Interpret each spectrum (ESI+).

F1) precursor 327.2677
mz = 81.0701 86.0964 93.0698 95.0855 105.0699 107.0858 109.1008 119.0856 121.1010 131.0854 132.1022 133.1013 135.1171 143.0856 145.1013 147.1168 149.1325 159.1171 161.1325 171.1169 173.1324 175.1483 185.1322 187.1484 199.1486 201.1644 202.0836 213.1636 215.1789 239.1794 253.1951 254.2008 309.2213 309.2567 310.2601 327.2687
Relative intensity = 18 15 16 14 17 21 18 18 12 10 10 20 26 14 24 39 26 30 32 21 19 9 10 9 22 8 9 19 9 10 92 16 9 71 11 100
Precursor loses H2O to 309.2567. Low-mass fragments fit 173.1324 C13H17+, 171.1169 C13H15+, 161.1325 C12H17+, 159.1171 C12H15+, 149.1325 C11H17+, 147.1168 C11H15+, 145.1013 C11H13+, 143.0856 C11H11+, 135.1171 C10H15+, 133.1013 C10H13+, 131.0854 C10H11+, 121.1010 C9H13+, 119.0856 C9H11+, 109.1008 C8H13+, 107.0858 C8H11+, 105.0699 C8H9+, 95.0855 C7H11+, 93.0698 C7H9+, 86.0964 C5H12N+, 81.0701 C6H9+. RT 4.5 min.

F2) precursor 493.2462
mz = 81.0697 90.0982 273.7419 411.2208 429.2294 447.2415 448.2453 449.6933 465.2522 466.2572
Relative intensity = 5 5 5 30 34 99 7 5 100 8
Candidate ion formulas, none certain: C32H33N2O3+ (score 0.15, explains 73%). Precursor loses CO to 465.2522, CH2O2 to 447.2415, CH2O2 + H2O to 429.2294. RT 4.5 min.

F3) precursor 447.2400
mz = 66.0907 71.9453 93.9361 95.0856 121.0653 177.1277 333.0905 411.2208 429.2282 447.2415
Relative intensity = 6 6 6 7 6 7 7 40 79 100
Precursor loses 2 H2O to 411.2208. Low-mass fragments fit 121.0653 C8H9O+, 95.0856 C7H11+. RT 4.5 min.

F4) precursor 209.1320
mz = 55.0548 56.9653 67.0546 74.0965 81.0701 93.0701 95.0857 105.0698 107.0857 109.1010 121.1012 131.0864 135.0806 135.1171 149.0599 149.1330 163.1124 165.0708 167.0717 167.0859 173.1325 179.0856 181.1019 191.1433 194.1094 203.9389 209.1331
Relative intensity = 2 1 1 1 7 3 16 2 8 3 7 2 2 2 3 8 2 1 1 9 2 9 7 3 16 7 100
annotation = [C4H7+ (loss of C12H10)] - [C5H7+ (loss of C11H10)] - [C6H9+ (loss of C10H8)] [C7H9+ (loss of C9H8)] [C7H11+ (loss of C9H6)] [C8H9+ (loss of C8H8)] [C8H11+ (loss of C8H6)] [C8H13+ (loss of C8H4)] [C9H13+ (loss of C7H4)] [C10H11+ (loss of C6H6)] - - - - - [C13H9+ (loss of C3H8)] - [C13H11+ (loss of C3H6)] - [C14H11+ (loss of C2H6)] [C14H13+ (loss of C2H4)] - [C15H14+•] - [C16H17+ (precursor)]
Ion formula probably C16H17+. RT 4.5 min.

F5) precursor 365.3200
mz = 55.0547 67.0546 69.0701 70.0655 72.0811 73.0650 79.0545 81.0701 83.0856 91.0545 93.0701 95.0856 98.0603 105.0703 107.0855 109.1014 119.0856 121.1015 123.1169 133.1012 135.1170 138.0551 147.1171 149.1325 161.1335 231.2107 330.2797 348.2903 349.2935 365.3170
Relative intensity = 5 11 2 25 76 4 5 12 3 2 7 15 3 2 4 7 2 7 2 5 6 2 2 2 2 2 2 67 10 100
Low-mass fragments fit 135.1170 C10H15+, 133.1012 C10H13+, 121.1015 C9H13+, 109.1014 C8H13+, 107.0855 C8H11+, 95.0856 C7H11+, 93.0701 C7H9+, 81.0701 C6H9+, 79.0545 C6H7+, 73.0650 C4H9O+, 72.0811 C4H10N+, 70.0655 C4H8N+, 67.0546 C5H7+, 55.0547 C4H7+. RT 4.5 min.

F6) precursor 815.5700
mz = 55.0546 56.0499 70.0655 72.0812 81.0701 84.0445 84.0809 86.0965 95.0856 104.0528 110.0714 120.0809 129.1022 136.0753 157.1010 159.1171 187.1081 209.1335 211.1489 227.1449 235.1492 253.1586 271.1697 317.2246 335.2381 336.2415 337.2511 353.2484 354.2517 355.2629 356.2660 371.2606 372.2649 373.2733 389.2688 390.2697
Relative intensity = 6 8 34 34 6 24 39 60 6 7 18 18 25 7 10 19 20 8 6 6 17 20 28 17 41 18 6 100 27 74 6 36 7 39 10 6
Low-mass fragments fit 159.1171 C12H15+, 157.1010 C12H13+, 129.1022 C6H13N2O+, 120.0809 C8H10N+, 110.0714 C5H8N3+, 95.0856 C7H11+, 86.0965 C5H12N+, 84.0809 C5H10N+, 84.0445 C4H6NO+, 81.0701 C6H9+, 72.0812 C4H10N+, 70.0655 C4H8N+, 56.0499 C3H6N+, 55.0546 C4H7+. RT 4.6 min.

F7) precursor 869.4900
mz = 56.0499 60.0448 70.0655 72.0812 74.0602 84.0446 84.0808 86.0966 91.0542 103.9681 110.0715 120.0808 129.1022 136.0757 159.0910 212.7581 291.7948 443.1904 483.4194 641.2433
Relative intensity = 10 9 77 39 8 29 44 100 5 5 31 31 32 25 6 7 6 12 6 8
Low-mass fragments fit 159.0910 C10H11N2+, 120.0808 C8H10N+, 86.0966 C5H12N+, 84.0808 C5H10N+, 84.0446 C4H6NO+, 74.0602 C3H8NO+, 72.0812 C4H10N+, 70.0655 C4H8N+, 60.0448 C2H6NO+, 56.0499 C3H6N+. RT 4.6 min.

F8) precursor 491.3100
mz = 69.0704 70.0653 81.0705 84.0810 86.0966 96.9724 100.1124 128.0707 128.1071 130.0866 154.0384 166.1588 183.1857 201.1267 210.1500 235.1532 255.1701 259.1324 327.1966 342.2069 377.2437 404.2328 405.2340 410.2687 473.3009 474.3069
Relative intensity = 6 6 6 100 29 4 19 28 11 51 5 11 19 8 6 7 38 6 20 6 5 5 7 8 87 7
annotation = [C5H9+] [C4H8N+] [C6H9+] [C5H10N+] [C5H12N+] - [C6H14N+] [C6H10NO2+] [C7H14NO+] [C6H12NO2+] - [C11H20N+] [C11H23N2+] [C14H17O+] [C12H20NO2+] [C11H23O5+] [C13H23N2O3+] [C16H19O3+] [C21H27O3+ (loss of C6H16N2O3)] [C21H28NO3+ (loss of C6H15NO3)] [C21H33N2O4+ (loss of C6H10O2)] - - [C26H36NO3+ (loss of CH7NO3)] [C27H41N2O5+ (loss of H2O)] -
Ion formula probably C27H43N2O6+. RT 4.6 min.

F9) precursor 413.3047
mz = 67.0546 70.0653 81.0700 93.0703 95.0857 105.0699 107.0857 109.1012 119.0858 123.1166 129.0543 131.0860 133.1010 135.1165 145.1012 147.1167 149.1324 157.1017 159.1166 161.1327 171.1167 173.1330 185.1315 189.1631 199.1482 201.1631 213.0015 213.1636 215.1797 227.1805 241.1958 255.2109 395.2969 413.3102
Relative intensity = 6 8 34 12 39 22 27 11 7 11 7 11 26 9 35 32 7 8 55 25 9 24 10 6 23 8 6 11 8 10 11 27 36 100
Low-mass fragments fit 173.1330 C13H17+, 171.1167 C13H15+, 161.1327 C12H17+, 159.1166 C12H15+, 157.1017 C12H13+, 149.1324 C11H17+, 147.1167 C11H15+, 145.1012 C11H13+, 135.1165 C10H15+, 133.1010 C10H13+, 131.0860 C10H11+, 123.1166 C9H15+, 119.0858 C9H11+, 109.1012 C8H13+, 107.0857 C8H11+, 105.0699 C8H9+, 95.0857 C7H11+, 93.0703 C7H9+, 81.0700 C6H9+, 70.0653 C4H8N+, 67.0546 C5H7+. RT 4.6 min.

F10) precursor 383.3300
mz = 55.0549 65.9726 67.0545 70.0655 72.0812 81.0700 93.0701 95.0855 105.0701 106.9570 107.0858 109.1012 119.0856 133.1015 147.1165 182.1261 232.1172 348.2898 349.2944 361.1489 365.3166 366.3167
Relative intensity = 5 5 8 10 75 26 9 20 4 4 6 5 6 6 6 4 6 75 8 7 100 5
Low-mass fragments fit 147.1165 C11H15+, 133.1015 C10H13+, 119.0856 C9H11+, 107.0858 C8H11+, 95.0855 C7H11+, 93.0701 C7H9+, 81.0700 C6H9+, 72.0812 C4H10N+, 70.0655 C4H8N+, 67.0545 C5H7+. RT 4.6 min.

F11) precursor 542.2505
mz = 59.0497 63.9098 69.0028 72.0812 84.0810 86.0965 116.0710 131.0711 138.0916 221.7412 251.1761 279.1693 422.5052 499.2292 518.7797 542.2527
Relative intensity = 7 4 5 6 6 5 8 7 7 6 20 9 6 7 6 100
Low-mass fragments fit 138.0916 C8H12NO+, 131.0711 C6H11O3+, 116.0710 C5H10NO2+, 86.0965 C5H12N+, 84.0810 C5H10N+, 72.0812 C4H10N+, 59.0497 C3H7O+. RT 4.6 min.

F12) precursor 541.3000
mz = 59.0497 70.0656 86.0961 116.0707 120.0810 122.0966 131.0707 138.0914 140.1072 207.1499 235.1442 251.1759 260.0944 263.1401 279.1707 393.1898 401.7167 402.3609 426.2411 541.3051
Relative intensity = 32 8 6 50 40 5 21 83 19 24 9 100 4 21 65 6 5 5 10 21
annotation = [C3H7O+] [C4H8N+] [C5H12N+] [C5H10NO2+] [C8H10N+] [C8H12N+] [C6H11O3+] [C8H12NO+] [C8H14NO+] [C12H19N2O+] [C13H19N2O2+] [C14H23N2O2+] - [C14H19N2O3+] [C15H23N2O3+] - - - - [C29H41N4O6+ (precursor)]
Likely formula C29H40N4O6 ([M+H]+, ion C29H41N4O6+). RT 4.7 min.

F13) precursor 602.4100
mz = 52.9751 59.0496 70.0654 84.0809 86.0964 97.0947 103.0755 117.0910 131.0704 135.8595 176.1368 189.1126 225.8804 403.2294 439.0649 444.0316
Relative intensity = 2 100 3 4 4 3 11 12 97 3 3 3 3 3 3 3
Candidate ion formulas, none certain: C28H60NO12+ (score 0.67, explains 72%). The first would be C28H56O12 as [M+NH4]+. Assuming C28H60NO12+: main product ions: 131.0704 C6H11O3+, 117.0910 C6H13O2+, 103.0755 C5H11O2+, 59.0496 C3H7O+. RT 4.7 min.

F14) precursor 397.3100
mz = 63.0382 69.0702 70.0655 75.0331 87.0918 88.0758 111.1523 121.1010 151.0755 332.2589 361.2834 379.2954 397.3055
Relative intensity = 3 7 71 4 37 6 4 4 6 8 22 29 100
Low-mass fragments fit 121.1010 C9H13+, 88.0758 C4H10NO+, 87.0918 C4H11N2+, 70.0655 C4H8N+, 69.0702 C5H9+. RT 4.7 min.

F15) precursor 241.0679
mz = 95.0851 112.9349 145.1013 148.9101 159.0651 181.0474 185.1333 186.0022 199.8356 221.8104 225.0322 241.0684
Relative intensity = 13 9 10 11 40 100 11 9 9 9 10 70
annotation = [C7H11+ (loss of C2H3NaO6)] - - - [C7H11O4+ (loss of C2H3NaO2)] [C7H10NaO4+ (loss of C2H4O2)] - - - - - [C9H14NaO6+ (precursor)]
[M+Na]+ of C9H14O6; best candidate, uncertain: triacetin, CC(=O)OCC(COC(C)=O)OC(C)=O. A better scan would help confirm this. RT 4.7 min.
Chance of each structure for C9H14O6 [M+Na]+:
  triacetin, CC(=O)OCC(COC(C)=O)OC(C)=O, p=55%
  dimethyl 3-acetyloxypentanedioate, COC(=O)CC(CC(=O)OC)OC(C)=O, p=5%
  other, p=40%

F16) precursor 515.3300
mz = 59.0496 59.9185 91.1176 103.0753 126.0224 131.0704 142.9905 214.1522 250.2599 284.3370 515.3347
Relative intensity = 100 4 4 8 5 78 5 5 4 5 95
Candidate ion formulas, none certain: C30H47N2O3S+ (score 0.29, explains 71%). Low-mass fragments fit 131.0704 C6H11O3+, 59.0496 C3H7O+. RT 4.8 min.

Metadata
Species: Mus musculus
Instrument: Q Exactive
Preparation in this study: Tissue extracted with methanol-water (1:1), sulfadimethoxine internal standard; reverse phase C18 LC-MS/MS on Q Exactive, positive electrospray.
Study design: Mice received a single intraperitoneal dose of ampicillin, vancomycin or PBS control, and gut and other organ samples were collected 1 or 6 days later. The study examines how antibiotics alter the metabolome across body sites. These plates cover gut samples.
Material: caecum
Extract: methanol-water (1:1)
Method: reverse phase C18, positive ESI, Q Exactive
Title: ABX 3D Mouse Plates 1-16
